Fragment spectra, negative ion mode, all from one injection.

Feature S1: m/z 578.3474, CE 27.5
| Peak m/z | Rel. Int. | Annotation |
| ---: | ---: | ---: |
| 59.0139 | 211 | C2H3O2- |
| 78.9592 | 186 | O3P- |
| 224.0698 | 71 | C7H15NO5P- |
| 279.2333 | 999 | C18H31O2- |
| 504.3106 | 556 | C25H47NO7P- loss of C3H6O2 |
ID: Likely the lipid LPC 18:2 (C26H50NO7P, [M+CH3COO]-).

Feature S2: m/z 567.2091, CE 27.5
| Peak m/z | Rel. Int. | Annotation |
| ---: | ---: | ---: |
| 55.0189 | 116 | C3H3O- |
| 57.0346 | 64 | C3H5O- |
| 59.0139 | 915 | C2H3O2- |
| 69.0347 | 37 |  |
| 71.0138 | 837 | C3H3O2- |
| 72.9932 | 36 |  |
| 73.0295 | 380 | C3H5O2- |
| 83.0139 | 276 | C4H3O2- |
| 85.0296 | 502 | C4H5O2- |
| 87.0091 | 50 | C3H3O3- |
| 89.0244 | 108 | C3H5O3- |
| 93.0347 | 52 | C6H5O- |
| 95.0141 | 58 | C5H3O2- |
| 97.0293 | 68 | C5H5O2- |
| 99.0090 | 104 | C4H3O3- |
| 101.0245 | 654 | C4H5O3- |
| 103.0403 | 39 |  |
| 113.0246 | 311 | C5H5O3- |
| 119.0352 | 37 |  |
| 125.0246 | 105 | C6H5O3- |
| 143.0347 | 36 |  |
| 151.0405 | 66 | C8H7O3- |
| 159.0301 | 71 | C6H7O5- |
| 161.0457 | 266 | C6H9O5- |
| 163.0613 | 49 | C6H11O5- |
| 247.0822 | 38 |  |
| 361.1302 | 579 | C19H21O7- |
| 507.1877 | 999 | C25H31O11- loss of C2H4O2 |
ID: C27H35O13-; most likely C25H32O11 as [M+CH3COO]-. No structure assigned.

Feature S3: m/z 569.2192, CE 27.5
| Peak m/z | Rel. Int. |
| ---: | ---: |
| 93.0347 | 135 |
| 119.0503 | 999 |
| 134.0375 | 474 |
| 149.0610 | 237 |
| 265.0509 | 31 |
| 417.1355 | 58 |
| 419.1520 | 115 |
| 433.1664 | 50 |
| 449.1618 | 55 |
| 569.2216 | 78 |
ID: Formula candidates: C22H37N2O15- (score 0.65, explains 94%); C34H33O8- (score 0.34, explains 94%). Assuming C22H37N2O15-: assigned ions: 449.1618 C14H29N2O14-, 433.1664 C14H29N2O13-, 419.1520 C13H27N2O13-, 417.1355 C13H25N2O13-, 149.0610 C9H9O2-, 119.0503 C8H7O-, 93.0347 C6H5O-.

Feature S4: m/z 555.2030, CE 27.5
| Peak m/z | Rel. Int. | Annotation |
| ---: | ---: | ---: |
| 59.0140 | 46 | C2H3O2- |
| 93.0346 | 315 | C6H5O- |
| 108.0219 | 106 | C6H4O2-• |
| 117.0350 | 71 | C8H5O- |
| 119.0503 | 45 | C8H7O- |
| 123.0452 | 138 | C7H7O2- |
| 134.0375 | 999 | C8H6O2-• |
| 149.0610 | 641 | C9H9O2- |
| 175.0401 | 88 | C10H7O3- |
| 212.0486 | 230 | C13H8O3-• |
| 225.0557 | 67 | C14H9O3- |
| 226.0638 | 229 | C14H10O3-• |
| 240.0432 | 40 |  |
| 253.0510 | 108 | C15H9O4- |
| 253.0878 | 85 | C16H13O3- |
| 254.0588 | 51 |  |
| 255.0669 | 377 | C15H11O4- |
| 257.0090 | 52 |  |
| 267.0661 | 105 | C16H11O4- |
| 268.0751 | 99 |  |
| 269.0825 | 470 | C16H13O4- |
| 281.0458 | 46 | C16H9O5- |
| 281.0826 | 63 | C17H13O4- |
| 283.0976 | 105 | C17H15O4- |
| 295.0616 | 63 | C17H11O5- |
| 296.0677 | 59 |  |
| 311.0936 | 295 | C18H15O5- |
| 325.1088 | 111 | C19H17O5- |
| 377.0673 | 56 | C21H13O7- |
| 405.1353 | 309 | C24H21O6- |
| 419.1510 | 171 | C25H23O6- |
| 431.1495 | 38 |  |
| 461.1608 | 254 | C27H25O7- loss of C6H6O |
| 555.2067 | 85 | C33H31O8- precursor |
ID: Best ion formula, uncertain: C33H31O8-.

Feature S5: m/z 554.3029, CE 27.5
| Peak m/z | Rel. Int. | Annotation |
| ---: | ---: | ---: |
| 78.9591 | 67 |  |
| 279.2331 | 999 | C18H31O2- |
| 504.3105 | 305 |  |
ID: Likely the lipid LPC 18:2 (C26H50NO7P, [M+Cl]-).

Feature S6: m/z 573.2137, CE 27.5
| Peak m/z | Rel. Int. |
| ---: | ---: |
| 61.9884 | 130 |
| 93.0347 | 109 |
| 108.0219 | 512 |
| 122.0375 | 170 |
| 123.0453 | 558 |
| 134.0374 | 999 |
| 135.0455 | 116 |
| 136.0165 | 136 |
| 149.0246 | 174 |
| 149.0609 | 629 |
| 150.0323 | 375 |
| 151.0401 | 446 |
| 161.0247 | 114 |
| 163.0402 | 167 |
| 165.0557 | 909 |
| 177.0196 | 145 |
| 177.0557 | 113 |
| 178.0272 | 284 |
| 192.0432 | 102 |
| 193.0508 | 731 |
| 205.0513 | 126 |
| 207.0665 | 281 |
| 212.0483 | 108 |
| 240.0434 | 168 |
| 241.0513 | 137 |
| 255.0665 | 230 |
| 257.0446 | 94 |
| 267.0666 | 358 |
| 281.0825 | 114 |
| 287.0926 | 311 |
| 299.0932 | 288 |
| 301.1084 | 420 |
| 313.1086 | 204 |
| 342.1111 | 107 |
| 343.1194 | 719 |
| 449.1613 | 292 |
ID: Formula candidates: C33H33O9- (score 0.55, explains 100%). Assuming C33H33O9-: peaks explained: 449.1613 C26H25O7-, 343.1194 C19H19O6-, 313.1086 C18H17O5-, 301.1084 C17H17O5-, 299.0932 C17H15O5-, 287.0926 C16H15O5-, 281.0825 C17H13O4-, 267.0666 C16H11O4-, 257.0446 C14H9O5-, 255.0665 C15H11O4-, 241.0513 C14H9O4-, 207.0665 C11H11O4-, 205.0513 C11H9O4-, 193.0508 C10H9O4-, 177.0557 C10H9O3-, 177.0196 C9H5O4-, 165.0557 C9H9O3-, 163.0402 C9H7O3-, 161.0247 C9H5O3-, 151.0401 C8H7O3-, 149.0609 C9H9O2-, 149.0246 C8H5O3-, 135.0455 C8H7O2-, 123.0453 C7H7O2-, 93.0347 C6H5O-.

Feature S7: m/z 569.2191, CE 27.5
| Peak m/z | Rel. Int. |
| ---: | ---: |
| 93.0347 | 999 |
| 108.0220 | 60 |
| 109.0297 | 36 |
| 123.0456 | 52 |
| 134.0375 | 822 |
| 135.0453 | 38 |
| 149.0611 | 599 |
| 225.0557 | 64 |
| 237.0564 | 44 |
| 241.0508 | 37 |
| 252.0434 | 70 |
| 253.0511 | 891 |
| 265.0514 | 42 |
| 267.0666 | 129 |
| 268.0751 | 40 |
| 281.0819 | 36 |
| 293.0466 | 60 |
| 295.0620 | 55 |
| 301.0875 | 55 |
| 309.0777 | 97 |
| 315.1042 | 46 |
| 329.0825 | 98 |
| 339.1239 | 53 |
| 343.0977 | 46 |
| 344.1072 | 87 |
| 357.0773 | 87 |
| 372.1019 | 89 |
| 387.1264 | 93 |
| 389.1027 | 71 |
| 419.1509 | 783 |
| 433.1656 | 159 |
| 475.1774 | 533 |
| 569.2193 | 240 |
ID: By mass alone: 123.0456 C7H7O2-, 93.0347 C6H5O-. Possible markers: 93.0347 (phenolate). Formula candidates: C34H33O8- (score 0.40, explains 97%).

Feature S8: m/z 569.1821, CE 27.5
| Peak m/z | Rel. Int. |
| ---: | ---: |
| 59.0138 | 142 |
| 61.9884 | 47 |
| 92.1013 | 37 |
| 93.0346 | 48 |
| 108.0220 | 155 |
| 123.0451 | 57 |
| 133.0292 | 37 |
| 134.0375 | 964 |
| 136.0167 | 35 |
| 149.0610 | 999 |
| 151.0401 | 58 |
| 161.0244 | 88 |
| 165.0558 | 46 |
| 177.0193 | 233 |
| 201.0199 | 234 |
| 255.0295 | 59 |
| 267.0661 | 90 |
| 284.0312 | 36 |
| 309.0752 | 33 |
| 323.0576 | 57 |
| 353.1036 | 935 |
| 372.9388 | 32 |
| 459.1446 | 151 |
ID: Formula candidates: C33H29O9- (score 0.74, explains 92%). If right, neutral C33H30O9, [M-H]-. Assuming C33H29O9-: fragment formulas: 459.1446 C27H23O7-, 353.1036 C20H17O6-, 323.0576 C18H11O6-, 267.0661 C16H11O4-, 177.0193 C9H5O4-, 165.0558 C9H9O3-, 161.0244 C9H5O3-, 151.0401 C8H7O3-, 149.0610 C9H9O2-, 123.0451 C7H7O2-, 93.0346 C6H5O-, 59.0138 C2H3O2-.

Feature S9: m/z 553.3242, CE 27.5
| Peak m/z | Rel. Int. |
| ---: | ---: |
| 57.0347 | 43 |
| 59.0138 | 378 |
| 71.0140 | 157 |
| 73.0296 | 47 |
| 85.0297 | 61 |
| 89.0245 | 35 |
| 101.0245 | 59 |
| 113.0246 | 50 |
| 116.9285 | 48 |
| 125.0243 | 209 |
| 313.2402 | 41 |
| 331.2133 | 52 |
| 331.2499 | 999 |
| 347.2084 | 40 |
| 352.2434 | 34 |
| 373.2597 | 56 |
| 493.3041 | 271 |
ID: Precursor loses C2H4O2 to 493.3041. Formula candidates: C26H49O12- (score 0.60, explains 82%); C27H45N4O8- (score 0.13, explains 88%). Assuming C26H49O12-: fragments: 493.3041 C24H45O10-, 373.2597 C20H37O6-, 347.2084 C17H31O7-, 331.2499 C18H35O5-, 331.2133 C17H31O6-, 125.0243 C6H5O3-, 113.0246 C5H5O3-, 101.0245 C4H5O3-, 85.0297 C4H5O2-, 73.0296 C3H5O2-, 71.0140 C3H3O2-, 59.0138 C2H3O2-, 57.0347 C3H5O-.

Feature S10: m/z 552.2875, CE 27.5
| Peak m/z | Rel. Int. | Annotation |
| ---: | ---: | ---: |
| 59.0140 | 45 | C2H3O2- |
| 61.9884 | 70 |  |
| 78.9590 | 68 |  |
| 277.2177 | 999 | C18H29O2- |
| 502.2953 | 351 |  |
ID: Tentatively the lipid LPC 18:3 (C26H48NO7P, [M+Cl]-).

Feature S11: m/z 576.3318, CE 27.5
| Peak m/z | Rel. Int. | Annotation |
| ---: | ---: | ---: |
| 59.0139 | 196 | C2H3O2- |
| 78.9591 | 74 | O3P- |
| 277.2178 | 999 | C18H29O2- |
| 502.2953 | 334 | C25H45NO7P- loss of C3H6O2 |
ID: C28H51NO9P-; most likely C26H48NO7P as [M+CH3COO]-. No structure assigned.

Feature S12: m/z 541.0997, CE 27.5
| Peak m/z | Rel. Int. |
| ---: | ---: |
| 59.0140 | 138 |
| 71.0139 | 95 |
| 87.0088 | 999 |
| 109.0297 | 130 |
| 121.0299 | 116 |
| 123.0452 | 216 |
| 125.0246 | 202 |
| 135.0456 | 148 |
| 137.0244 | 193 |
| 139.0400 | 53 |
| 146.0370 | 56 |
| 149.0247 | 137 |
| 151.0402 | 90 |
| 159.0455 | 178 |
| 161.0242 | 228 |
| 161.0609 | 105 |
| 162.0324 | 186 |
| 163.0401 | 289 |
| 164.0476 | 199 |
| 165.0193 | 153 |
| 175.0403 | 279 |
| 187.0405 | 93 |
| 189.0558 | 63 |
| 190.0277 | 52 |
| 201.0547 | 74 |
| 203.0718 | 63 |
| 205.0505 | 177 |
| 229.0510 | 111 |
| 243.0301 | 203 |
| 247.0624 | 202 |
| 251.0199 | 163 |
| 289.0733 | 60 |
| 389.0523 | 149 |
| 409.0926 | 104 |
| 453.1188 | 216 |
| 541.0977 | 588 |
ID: Formula candidates: C26H21O13- (score 0.66, explains 100%). If right, neutral C26H22O13, [M-H]-. Assuming C26H21O13-: fragments: 453.1188 C24H21O9-, 409.0926 C22H17O8-, 389.0523 C18H13O10-, 289.0733 C15H13O6-, 251.0199 C11H7O7-, 247.0624 C13H11O5-, 243.0301 C13H7O5-, 229.0510 C13H9O4-, 205.0505 C11H9O4-, 203.0718 C12H11O3-, 189.0558 C11H9O3-, 187.0405 C11H7O3-, 175.0403 C10H7O3-, 165.0193 C8H5O4-, 163.0401 C9H7O3-, 161.0609 C10H9O2-, 161.0242 C9H5O3-, 159.0455 C10H7O2-, 151.0402 C8H7O3-, 149.0247 C8H5O3-, 139.0400 C7H7O3-, 137.0244 C7H5O3-, 135.0456 C8H7O2-, 125.0246 C6H5O3-, 123.0452 C7H7O2-, 121.0299 C7H5O2-, 109.0297 C6H5O2-, 87.0088 C3H3O3-, 71.0139 C3H3O2-, 59.0140 C2H3O2-.

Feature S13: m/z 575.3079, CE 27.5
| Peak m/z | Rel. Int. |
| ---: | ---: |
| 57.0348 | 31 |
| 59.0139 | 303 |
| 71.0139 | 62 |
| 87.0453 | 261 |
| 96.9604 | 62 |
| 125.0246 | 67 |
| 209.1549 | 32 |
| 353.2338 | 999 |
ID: Formula candidates: C28H47O12- (score 0.84, explains 89%). Assuming C28H47O12-: assigned ions: 353.2338 C20H33O5-, 125.0246 C6H5O3-, 87.0453 C4H7O2-, 71.0139 C3H3O2-, 59.0139 C2H3O2-.

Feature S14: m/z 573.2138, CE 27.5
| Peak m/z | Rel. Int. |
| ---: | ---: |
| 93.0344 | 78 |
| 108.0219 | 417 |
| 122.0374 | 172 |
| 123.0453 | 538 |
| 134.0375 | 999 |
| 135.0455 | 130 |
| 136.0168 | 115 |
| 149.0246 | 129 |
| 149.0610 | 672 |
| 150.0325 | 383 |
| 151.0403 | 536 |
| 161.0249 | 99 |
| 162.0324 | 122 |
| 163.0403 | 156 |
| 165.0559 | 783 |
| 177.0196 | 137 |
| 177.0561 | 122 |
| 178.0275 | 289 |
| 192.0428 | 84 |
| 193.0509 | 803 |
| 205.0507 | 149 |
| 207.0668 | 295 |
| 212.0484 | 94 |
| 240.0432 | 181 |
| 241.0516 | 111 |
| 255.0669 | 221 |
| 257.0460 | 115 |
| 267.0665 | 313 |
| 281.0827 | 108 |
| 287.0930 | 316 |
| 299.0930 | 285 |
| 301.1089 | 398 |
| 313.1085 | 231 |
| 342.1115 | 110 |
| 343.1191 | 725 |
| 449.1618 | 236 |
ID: Formula candidates: C33H33O9- (score 0.59, explains 100%). If right, neutral C33H34O9, [M-H]-. Assuming C33H33O9-: fragment formulas: 449.1618 C26H25O7-, 343.1191 C19H19O6-, 313.1085 C18H17O5-, 301.1089 C17H17O5-, 299.0930 C17H15O5-, 287.0930 C16H15O5-, 281.0827 C17H13O4-, 267.0665 C16H11O4-, 257.0460 C14H9O5-, 255.0669 C15H11O4-, 241.0516 C14H9O4-, 207.0668 C11H11O4-, 205.0507 C11H9O4-, 193.0509 C10H9O4-, 177.0561 C10H9O3-, 177.0196 C9H5O4-, 165.0559 C9H9O3-, 163.0403 C9H7O3-, 161.0249 C9H5O3-, 151.0403 C8H7O3-, 149.0610 C9H9O2-, 149.0246 C8H5O3-, 135.0455 C8H7O2-, 123.0453 C7H7O2-, 93.0344 C6H5O-.

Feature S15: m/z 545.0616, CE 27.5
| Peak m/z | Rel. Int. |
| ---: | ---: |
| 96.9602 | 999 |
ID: Likely inorganic or metal-containing ion.

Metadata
Study organism: Cercis glabra
Instrument: Q Exactive
Data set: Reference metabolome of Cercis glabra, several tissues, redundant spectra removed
